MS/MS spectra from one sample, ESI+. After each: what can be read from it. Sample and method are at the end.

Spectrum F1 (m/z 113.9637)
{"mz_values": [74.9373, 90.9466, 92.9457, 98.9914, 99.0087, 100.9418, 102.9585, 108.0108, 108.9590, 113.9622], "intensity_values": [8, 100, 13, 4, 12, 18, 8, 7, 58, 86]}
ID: Reads as inorganic or metal-containing ion. Confidence 0.80. Eluted at 11.5 min.

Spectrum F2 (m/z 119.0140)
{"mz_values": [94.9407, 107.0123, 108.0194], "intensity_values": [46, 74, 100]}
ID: Reads as inorganic or metal-containing ion. A better scan would help confirm this. Confidence 0.61. Eluted at 11.6 min.

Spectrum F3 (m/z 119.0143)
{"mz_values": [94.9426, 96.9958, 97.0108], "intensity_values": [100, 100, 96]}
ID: Reads as inorganic or metal-containing ion. A better scan would help confirm this. Confidence 0.68. Eluted at 11.6 min.

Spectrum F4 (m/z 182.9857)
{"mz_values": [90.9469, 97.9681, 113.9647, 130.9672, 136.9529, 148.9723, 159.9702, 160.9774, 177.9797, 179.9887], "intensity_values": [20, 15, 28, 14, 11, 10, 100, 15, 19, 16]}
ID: Reads as inorganic or metal-containing ion. A better scan would help confirm this. Confidence 0.78. Eluted at 11.5 min.

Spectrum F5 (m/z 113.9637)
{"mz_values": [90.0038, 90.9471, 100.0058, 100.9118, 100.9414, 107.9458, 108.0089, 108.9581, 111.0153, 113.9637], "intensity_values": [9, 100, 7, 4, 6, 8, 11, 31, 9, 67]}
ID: Reads as inorganic or metal-containing ion. Confidence 0.80. Eluted at 11.6 min.

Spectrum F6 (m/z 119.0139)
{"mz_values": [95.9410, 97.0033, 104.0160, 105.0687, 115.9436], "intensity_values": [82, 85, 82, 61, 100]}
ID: Reads as inorganic or metal-containing ion. A better scan would help confirm this. Confidence 0.71. Eluted at 11.6 min.

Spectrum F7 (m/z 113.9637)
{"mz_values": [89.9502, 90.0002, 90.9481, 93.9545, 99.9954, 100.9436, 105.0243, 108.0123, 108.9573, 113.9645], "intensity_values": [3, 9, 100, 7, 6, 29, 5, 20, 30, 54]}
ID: Reads as inorganic or metal-containing ion. Confidence 0.80. Eluted at 11.5 min.

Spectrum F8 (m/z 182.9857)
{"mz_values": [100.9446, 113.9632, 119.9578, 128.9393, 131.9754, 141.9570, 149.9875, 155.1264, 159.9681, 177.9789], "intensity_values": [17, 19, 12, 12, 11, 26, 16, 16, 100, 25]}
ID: Reads as inorganic or metal-containing ion. A better scan would help confirm this. Confidence 0.78. Eluted at 11.4 min.

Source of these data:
Source given for the study: Escherichia coli
MS platform: maXis 4G
Study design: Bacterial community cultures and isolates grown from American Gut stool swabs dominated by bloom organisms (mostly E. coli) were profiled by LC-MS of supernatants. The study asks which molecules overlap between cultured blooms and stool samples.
Extract: solid-phase extraction, methanol eluate
Medium: tryptic soy broth
Material: culture supernatant
Study: AMG Bloom Attack
Keywords: bacteria, cultures, bloom
